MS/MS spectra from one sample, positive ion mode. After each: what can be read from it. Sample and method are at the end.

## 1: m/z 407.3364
89.060(100)
133.086(53)
155.129(9)
195.123(18) C8H19O5+
229.956(10)
229.978(9)
239.149(28) C10H23O6+
323.916(8)
326.304(8)
399.911(8)
Assignment: Tentatively Laureth-5, CCCCCCCCCCCCOCCOCCOCCOCCOCCO or a related isomer (C22H46O6, [M+H]+). Likely class: Organooxygen compounds. RT 7.0 min.
Ranked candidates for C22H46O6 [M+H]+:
Laureth-5, CCCCCCCCCCCCOCCOCCOCCOCCOCCO: 0.70
CCCCCCCCC(C)CCOCCOCCOCCOCCOCCO: 0.04
CCCCCCC(C)CCCCOCCOCCOCCOCCOCCO: 0.03
none of these: 0.23

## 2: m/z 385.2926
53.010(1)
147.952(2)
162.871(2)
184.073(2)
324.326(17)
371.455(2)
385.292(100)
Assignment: The ion is C20H42NaO5+. Another ion of the same compound would help confirm this. RT 7.0 min.

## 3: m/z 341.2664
57.034(2) C3H5O+
57.070(5) C4H9+
71.086(3) C5H11+
74.973(2)
81.070(2) C6H9+
95.086(2) C7H11+
125.857(2)
341.267(100) C18H38NaO4+ precursor
Assignment: Tentatively Triethylene Glycol Monododecyl Ether, CCCCCCCCCCCCOCCOCCOCCO or a related isomer (C18H38O4, [M+Na]+). Another ion of the same compound would help confirm this. RT 7.0 min.

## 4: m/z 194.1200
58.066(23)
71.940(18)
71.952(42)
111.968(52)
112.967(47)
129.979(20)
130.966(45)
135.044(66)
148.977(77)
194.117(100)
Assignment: Likely formula C11H15NO2 ([M+H]+, ion C11H16NO2+). Some main peaks are unassigned, so the spectrum may be mixed. RT 7.0 min.

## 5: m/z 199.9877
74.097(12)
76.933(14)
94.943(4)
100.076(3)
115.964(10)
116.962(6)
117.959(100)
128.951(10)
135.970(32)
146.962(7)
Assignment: Reads as inorganic or metal-containing ion. RT 7.1 min.

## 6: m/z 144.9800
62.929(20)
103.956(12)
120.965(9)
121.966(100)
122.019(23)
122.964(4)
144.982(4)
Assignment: Reads as inorganic or metal-containing ion. RT 7.2 min.

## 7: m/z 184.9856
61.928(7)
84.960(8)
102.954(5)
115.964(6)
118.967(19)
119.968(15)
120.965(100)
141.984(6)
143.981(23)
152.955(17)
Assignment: Reads as inorganic or metal-containing ion. RT 7.2 min.

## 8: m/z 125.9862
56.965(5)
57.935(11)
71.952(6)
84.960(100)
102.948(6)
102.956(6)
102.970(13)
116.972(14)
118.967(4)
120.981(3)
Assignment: Reads as inorganic or metal-containing ion. RT 7.2 min.

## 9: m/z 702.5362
87.044(7) C4H7O2+
89.060(100) C4H9O2+
133.086(51) C6H13O3+
177.112(19) C8H17O4+
184.073(12) C9H12O4+•
503.307(3)
Assignment: Ion formula probably C35H76NO12+. RT 7.2 min.
Ranked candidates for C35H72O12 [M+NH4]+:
CCCCCCCCCCCCCOCCOCCOCCOCCOCCOCCOCCOCCOCCOCCOCCO: 0.41
none of these: 0.59

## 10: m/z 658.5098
87.044(2)
89.060(100) C4H9O2+
133.086(54) C6H13O3+
177.113(12) C8H17O4+
459.281(3)
Assignment: Likely formula C33H68O11 ([M+NH4]+, ion C33H72NO11+). Likely class: Organooxygen compounds. RT 7.3 min.
Ranked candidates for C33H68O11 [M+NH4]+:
C13-Alcohol-10-ethoxylate, CCCCCCCCCCCCCOCCOCCOCCOCCOCCOCCOCCOCCOCCOCCO: 0.23
CCCCCCCCCCCC(C)OCCOCCOCCOCCOCCOCCOCCOCCOCCOCCO: 0.20
CC(C)CCCCCCCCCCOCCOCCOCCOCCOCCOCCOCCOCCOCCOCCO: 0.05
none of these: 0.52

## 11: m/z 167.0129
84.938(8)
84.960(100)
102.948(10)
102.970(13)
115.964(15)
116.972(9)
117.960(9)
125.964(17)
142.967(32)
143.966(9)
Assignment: Reads as inorganic or metal-containing ion. RT 7.3 min.

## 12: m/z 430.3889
169.027(4)
311.294(100) C20H39O2+
312.297(12)
430.388(20) C25H52NO4+ precursor
Assignment: The ion is C25H52NO4+. A better scan would help confirm this. RT 7.3 min.

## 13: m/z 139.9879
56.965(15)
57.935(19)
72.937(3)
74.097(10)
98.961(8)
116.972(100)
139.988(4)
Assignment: Reads as inorganic or metal-containing ion. A better scan would help confirm this. RT 7.3 min.

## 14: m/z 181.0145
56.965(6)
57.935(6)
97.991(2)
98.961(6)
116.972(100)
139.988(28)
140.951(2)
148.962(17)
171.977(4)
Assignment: Reads as inorganic or metal-containing ion. RT 7.3 min.

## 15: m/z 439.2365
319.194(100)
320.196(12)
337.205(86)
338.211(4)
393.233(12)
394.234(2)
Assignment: Tentative formulas, best first: C21H35N4O4S+ 0.09. RT 7.3 min.

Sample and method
Source: Mus musculus
Acquired on: Q Exactive
Sample metadata: sex: female; material: adrenal gland; method: C18 reverse phase, positive ESI, Q Exactive; extract: methanol-water (1:1)
Data set: ABX 3D Mouse Plates 17-21
Accession: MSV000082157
